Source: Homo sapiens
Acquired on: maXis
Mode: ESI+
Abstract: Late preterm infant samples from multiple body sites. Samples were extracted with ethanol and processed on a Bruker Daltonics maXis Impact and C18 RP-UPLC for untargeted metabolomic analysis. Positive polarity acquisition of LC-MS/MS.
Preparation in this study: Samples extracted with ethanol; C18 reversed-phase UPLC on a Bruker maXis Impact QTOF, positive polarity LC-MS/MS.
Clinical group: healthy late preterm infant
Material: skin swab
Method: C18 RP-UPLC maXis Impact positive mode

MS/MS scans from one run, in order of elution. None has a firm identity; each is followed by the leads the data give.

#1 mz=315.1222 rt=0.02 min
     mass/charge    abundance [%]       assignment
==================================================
        105.0333               30 C7H5O+ benzoyl
        106.0367                3
        149.0593              100        C9H9O2+
        150.0632               11
-> [M+H]+ of C18H18O5, probably Diethylene glycol dibenzoate, O=C(OCCOCCOC(=O)c1ccccc1)c1ccccc1. This scan alone may not settle the call.
Chance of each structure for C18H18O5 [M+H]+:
  Diethylene glycol dibenzoate, O=C(OCCOCCOC(=O)c1ccccc1)c1ccccc1 0.83
  something else 0.17

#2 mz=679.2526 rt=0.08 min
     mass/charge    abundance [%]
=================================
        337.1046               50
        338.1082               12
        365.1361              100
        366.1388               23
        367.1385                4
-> Tentative formulas, best first: C33H43O15+, score 0.08. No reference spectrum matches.

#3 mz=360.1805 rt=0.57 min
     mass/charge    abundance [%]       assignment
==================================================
        105.0340               54         C7H5O+
        106.0369                5
        163.0756              100      C10H11O2+
        164.0806               12
-> [M+NH4]+ of C20H22O5; best candidate, uncertain: Di(propylene glycol) dibenzoate, CC(COCC(C)OC(=O)c1ccccc1)OC(=O)c1ccccc1.
Chance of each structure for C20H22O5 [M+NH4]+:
  Di(propylene glycol) dibenzoate, CC(COCC(C)OC(=O)c1ccccc1)OC(=O)c1ccccc1 0.63
  2-(2-benzoyloxypropoxy)propyl benzoate, CC(COC(=O)c1ccccc1)OCC(C)OC(=O)c1ccccc1 0.14
  2-(1-benzoyloxypropan-2-yloxy)propyl benzoate, CC(COC(=O)c1ccccc1)OC(C)COC(=O)c1ccccc1 0.06
  3-(3-benzoyloxypropoxy)propyl benzoate, O=C(OCCCOCCCOC(=O)c1ccccc1)c1ccccc1 0.04
  something else 0.13

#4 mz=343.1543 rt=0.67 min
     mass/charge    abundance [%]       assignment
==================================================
        105.0338               97         C7H5O+
        149.0648                5
        163.0753              100      C10H11O2+
        164.0798               16
-> [M+H]+ of C20H22O5; best candidate, uncertain: Di(propylene glycol) dibenzoate, CC(COCC(C)OC(=O)c1ccccc1)OC(=O)c1ccccc1. Class: Benzene and substituted derivatives.
Chance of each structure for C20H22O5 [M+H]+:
  Di(propylene glycol) dibenzoate, CC(COCC(C)OC(=O)c1ccccc1)OC(=O)c1ccccc1 0.61
  2-(2-benzoyloxypropoxy)propyl benzoate, CC(COC(=O)c1ccccc1)OCC(C)OC(=O)c1ccccc1 0.11
  3-(3-benzoyloxypropoxy)propyl benzoate, O=C(OCCCOCCCOC(=O)c1ccccc1)c1ccccc1 0.10
  2-(1-benzoyloxypropan-2-yloxy)propyl benzoate, CC(COC(=O)c1ccccc1)OC(C)COC(=O)c1ccccc1 0.09
  something else 0.09

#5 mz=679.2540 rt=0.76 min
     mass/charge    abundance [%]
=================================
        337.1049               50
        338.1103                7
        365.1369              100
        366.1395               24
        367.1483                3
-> Tentative formulas, best first: C40H39O10+, score 0.19. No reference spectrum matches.

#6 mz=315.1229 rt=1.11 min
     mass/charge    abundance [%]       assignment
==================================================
        105.0341               33         C7H5O+
        106.0378                4
        149.0599              100        C9H9O2+
        150.0625               10
-> [M+H]+ of C18H18O5; best candidate, uncertain: Diethylene glycol dibenzoate, O=C(OCCOCCOC(=O)c1ccccc1)c1ccccc1.
Chance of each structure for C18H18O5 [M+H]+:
  Diethylene glycol dibenzoate, O=C(OCCOCCOC(=O)c1ccccc1)c1ccccc1 0.56
  something else 0.44

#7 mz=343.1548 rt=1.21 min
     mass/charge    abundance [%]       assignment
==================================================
        105.0336               86         C7H5O+
        106.0388                8
        150.9847                3
        163.0752              100      C10H11O2+
        164.0788               10
        181.0819                4
        183.1008                8      C10H15O3+
-> [M+H]+ of C20H22O5; best candidate, uncertain: Di(propylene glycol) dibenzoate, CC(COCC(C)OC(=O)c1ccccc1)OC(=O)c1ccccc1. Class: Benzene and substituted derivatives.
Chance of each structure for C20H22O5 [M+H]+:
  Di(propylene glycol) dibenzoate, CC(COCC(C)OC(=O)c1ccccc1)OC(=O)c1ccccc1 0.61
  2-(2-benzoyloxypropoxy)propyl benzoate, CC(COC(=O)c1ccccc1)OCC(C)OC(=O)c1ccccc1 0.11
  3-(3-benzoyloxypropoxy)propyl benzoate, O=C(OCCCOCCCOC(=O)c1ccccc1)c1ccccc1 0.10
  2-(1-benzoyloxypropan-2-yloxy)propyl benzoate, CC(COC(=O)c1ccccc1)OC(C)COC(=O)c1ccccc1 0.09
  something else 0.09

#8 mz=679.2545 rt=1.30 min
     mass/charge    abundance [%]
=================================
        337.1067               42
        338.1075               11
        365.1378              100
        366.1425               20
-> Tentative formulas, best first: C40H39O10+, score 0.15. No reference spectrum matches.

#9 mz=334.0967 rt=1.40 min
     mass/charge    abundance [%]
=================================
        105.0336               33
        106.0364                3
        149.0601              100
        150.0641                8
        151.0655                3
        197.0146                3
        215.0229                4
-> Formula: undetermined. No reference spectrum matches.

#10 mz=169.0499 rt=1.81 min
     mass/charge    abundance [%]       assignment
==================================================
         68.9996                6
         81.0333                5 C5H5O+ (loss of C3H4O3)
         81.0698                2
         84.9610                2
         96.0217                2
         97.0263                3
        111.0081              100 C5H3O3+ (loss of C3H6O)
        112.0105                4
        124.0156                6
        126.0313               30
        141.0548               40 C7H9O3+ (loss of CO)
        142.0604                3
-> [M+H]+ of C8H8O4; best candidate, uncertain: 2,6-Dimethoxyquinone, COC1=CC(=O)C=C(OC)C1=O.
Chance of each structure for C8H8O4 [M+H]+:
  2,6-Dimethoxyquinone, COC1=CC(=O)C=C(OC)C1=O 0.60
  2,5-Dimethoxy-1,4-benzoquinone, COC1=CC(=O)C(OC)=CC1=O 0.14
  4,5-dimethoxycyclohexa-3,5-diene-1,2-dione, COC1=CC(=O)C(=O)C=C1OC 0.05
  3,5-dimethoxycyclohexa-3,5-diene-1,2-dione, COC1=CC(=O)C(=O)C(OC)=C1 0.04
  something else 0.17

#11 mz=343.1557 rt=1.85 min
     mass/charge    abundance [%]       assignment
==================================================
        105.0338               82         C7H5O+
        106.0354                6
        149.0599                5        C9H9O2+
        163.0756              100      C10H11O2+
        164.0801               10
        181.0503               13        C9H9O4+
        215.0217                6
-> [M+H]+ of C20H22O5; best candidate, uncertain: Di(propylene glycol) dibenzoate, CC(COCC(C)OC(=O)c1ccccc1)OC(=O)c1ccccc1.
Chance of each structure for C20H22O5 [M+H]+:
  Di(propylene glycol) dibenzoate, CC(COCC(C)OC(=O)c1ccccc1)OC(=O)c1ccccc1 0.60
  2-(2-benzoyloxypropoxy)propyl benzoate, CC(COC(=O)c1ccccc1)OCC(C)OC(=O)c1ccccc1 0.11
  3-(3-benzoyloxypropoxy)propyl benzoate, O=C(OCCCOCCCOC(=O)c1ccccc1)c1ccccc1 0.10
  2-(1-benzoyloxypropan-2-yloxy)propyl benzoate, CC(COC(=O)c1ccccc1)OC(C)COC(=O)c1ccccc1 0.09
  something else 0.10

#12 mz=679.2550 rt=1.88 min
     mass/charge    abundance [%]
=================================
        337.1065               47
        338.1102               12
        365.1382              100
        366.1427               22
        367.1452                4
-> Tentative formulas, best first: C40H39O10+, score 0.17. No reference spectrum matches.

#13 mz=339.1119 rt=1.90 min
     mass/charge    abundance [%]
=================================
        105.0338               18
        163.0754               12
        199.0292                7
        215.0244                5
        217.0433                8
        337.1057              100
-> [M+Na]+ of C18H18O5; best candidate, uncertain: Diethylene glycol dibenzoate, O=C(OCCOCCOC(=O)c1ccccc1)c1ccccc1. What was isolated is the M+2 isotope of that ion.

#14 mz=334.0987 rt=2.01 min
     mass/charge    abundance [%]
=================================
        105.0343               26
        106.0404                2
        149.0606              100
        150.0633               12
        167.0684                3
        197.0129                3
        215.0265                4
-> Formula: undetermined. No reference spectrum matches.

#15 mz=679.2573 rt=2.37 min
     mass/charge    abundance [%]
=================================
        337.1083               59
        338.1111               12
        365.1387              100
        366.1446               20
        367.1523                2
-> Tentative formulas, best first: C33H43O15+, score 0.32; C28H43N2O17+, score 0.08. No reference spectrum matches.

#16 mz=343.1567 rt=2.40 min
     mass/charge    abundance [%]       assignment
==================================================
         77.0407                5
        105.0344              100         C7H5O+
        106.0387               11
        125.0622                6
        153.0537               11        C8H9O3+
        154.0654                4
        163.0766               98      C10H11O2+
        164.0793                5
        181.0508               12        C9H9O4+
        185.0813               15       C9H13O4+
-> [M+H]+ of C20H22O5; best candidate, uncertain: Di(propylene glycol) dibenzoate, CC(COCC(C)OC(=O)c1ccccc1)OC(=O)c1ccccc1. Class: Benzene and substituted derivatives.
Chance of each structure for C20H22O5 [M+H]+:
  Di(propylene glycol) dibenzoate, CC(COCC(C)OC(=O)c1ccccc1)OC(=O)c1ccccc1 0.59
  2-(2-benzoyloxypropoxy)propyl benzoate, CC(COC(=O)c1ccccc1)OCC(C)OC(=O)c1ccccc1 0.11
  3-(3-benzoyloxypropoxy)propyl benzoate, O=C(OCCCOCCCOC(=O)c1ccccc1)c1ccccc1 0.10
  2-(1-benzoyloxypropan-2-yloxy)propyl benzoate, CC(COC(=O)c1ccccc1)OC(C)COC(=O)c1ccccc1 0.09
  something else 0.11

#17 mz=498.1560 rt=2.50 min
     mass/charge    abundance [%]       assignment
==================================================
        115.0414                5
        153.0562               17        C8H9O3+
        154.0631                6
        185.0825              100       C9H13O4+
        186.0861               15
        197.0829                7
        209.0833               15
        227.0931               10
        251.1261                6
        259.0665               12
        263.0927                5
        268.0736                7
        313.0637                5
        317.0866                6
-> Tentative composition C19H29N3NaO9S+. Another ion of the same compound would help confirm this.

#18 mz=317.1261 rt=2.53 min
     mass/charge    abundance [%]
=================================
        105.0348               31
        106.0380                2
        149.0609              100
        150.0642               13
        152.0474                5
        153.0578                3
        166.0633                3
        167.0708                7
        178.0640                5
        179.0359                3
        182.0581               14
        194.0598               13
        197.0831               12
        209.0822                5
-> [M+H]+ of C18H18O5; best candidate, uncertain: Diethylene glycol dibenzoate, O=C(OCCOCCOC(=O)c1ccccc1)c1ccccc1. What was isolated is the M+2 isotope of that ion.

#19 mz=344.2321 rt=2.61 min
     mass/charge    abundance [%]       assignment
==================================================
         89.0612               57        C4H9O2+
        105.0352               73         C7H5O+
        106.0390               13
        133.0876               46       C6H13O3+
        134.0919                4
        149.0627                4
        153.0576                5
        163.0770              100      C10H11O2+
        164.0809                9
        177.1134               15       C8H17O4+
        183.0869                5       C6H15O6+
        185.0809               10       C9H13O4+
        195.1262                4
        327.2029                7 C14H31O8+ (loss of NH3)
-> [M+NH4]+ of C14H30O8, probably heptaethylene glycol, OCCOCCOCCOCCOCCOCCOCCO. Class: Organooxygen compounds.
Chance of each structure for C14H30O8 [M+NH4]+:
  heptaethylene glycol, OCCOCCOCCOCCOCCOCCOCCO 0.88
  something else 0.12

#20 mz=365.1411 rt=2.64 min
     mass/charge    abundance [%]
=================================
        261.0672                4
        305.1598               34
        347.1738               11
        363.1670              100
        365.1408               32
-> Tentative composition C20H22NaO5+. Another ion of the same compound would help confirm this. Some main peaks are unassigned, so the spectrum may be mixed.

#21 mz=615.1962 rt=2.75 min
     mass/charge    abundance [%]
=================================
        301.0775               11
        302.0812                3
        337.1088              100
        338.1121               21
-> Tentative formulas, best first: C27H35O16+, score 0.29. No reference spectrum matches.

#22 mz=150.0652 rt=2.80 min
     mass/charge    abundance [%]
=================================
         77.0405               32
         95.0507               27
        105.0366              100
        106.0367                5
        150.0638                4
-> Tentative composition C7H8N3O+. This scan alone may not settle the call. Some main peaks are unassigned, so the spectrum may be mixed.

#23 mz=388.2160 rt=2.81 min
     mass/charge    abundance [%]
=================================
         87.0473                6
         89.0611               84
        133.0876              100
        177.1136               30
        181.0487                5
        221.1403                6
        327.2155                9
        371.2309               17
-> Fragments with one fitting formula: 89.0611 C4H9O2+. Tentative formulas, best first: C19H34NO5S+, score 0.38. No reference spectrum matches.

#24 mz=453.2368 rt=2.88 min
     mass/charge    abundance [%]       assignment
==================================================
        149.0584                2
        181.0512                3
        391.1960                4
        435.1170                2
        435.2268               80 C19H32N4NaO6+ (loss of H2O)
        436.2302               18
        437.2343                2
        451.2206               15
        453.2363              100      precursor
-> Likely formula C19H34N4O7 ([M+Na]+, ion C19H34N4NaO7+). Another ion of the same compound would help confirm this.

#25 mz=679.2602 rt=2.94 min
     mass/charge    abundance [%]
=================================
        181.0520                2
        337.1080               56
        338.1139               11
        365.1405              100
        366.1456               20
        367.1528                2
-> Tentative formulas, best first: C33H43O15+, score 0.47. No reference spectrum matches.

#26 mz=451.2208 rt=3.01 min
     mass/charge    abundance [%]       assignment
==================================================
        105.0346                2         C7H5O+
        181.0524                3
        181.0918                2
        231.0575                4
        233.0799                2
        249.0658                5  C13H10N2NaO2+
        251.1321                2
        265.1470                2
        345.1555                2
        393.2148               20
        394.2184                5
        451.2212              100      precursor
-> Tentative composition C24H32N2NaO5+.
Chance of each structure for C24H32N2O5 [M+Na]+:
  Bedoradrine, CN(C)C(=O)COc1ccc2c(c1)CC(NCC(O)c1ccc(O)c(CCO)c1)CC2 0.10
  something else 0.90

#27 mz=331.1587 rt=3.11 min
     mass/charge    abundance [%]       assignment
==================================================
         98.9768               26
        105.0353               18         C7H5O+
        116.9880               17
        137.0621               13
        149.0619              100        C9H9O2+
        150.0642               14
        151.0763               12       C9H11O2+
        167.0732               31
        177.0095               10
        181.0864               10      C10H13O3+
        187.0777               15      C12H11O2+
        189.0917                7      C12H13O2+
        249.1158               13
        253.0902                8
-> Tentative composition C19H23O5+. Another ion of the same compound would help confirm this.

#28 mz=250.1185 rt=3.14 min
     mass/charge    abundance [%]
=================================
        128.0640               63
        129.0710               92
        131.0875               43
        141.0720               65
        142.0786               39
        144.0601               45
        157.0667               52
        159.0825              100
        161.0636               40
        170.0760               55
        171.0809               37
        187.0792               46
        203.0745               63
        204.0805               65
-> Tentative composition C14H17O4+. What was isolated is the M+1 isotope of that ion.

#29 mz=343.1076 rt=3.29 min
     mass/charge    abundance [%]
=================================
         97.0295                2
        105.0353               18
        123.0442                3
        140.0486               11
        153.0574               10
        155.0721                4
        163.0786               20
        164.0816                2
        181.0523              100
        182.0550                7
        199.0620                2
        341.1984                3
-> Tentative formulas, best first: C18H16FN2O4+, score 0.56; C13H19N4O5S+, score 0.15. The first would be C18H15FN2O4 as [M+H]+. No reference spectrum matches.
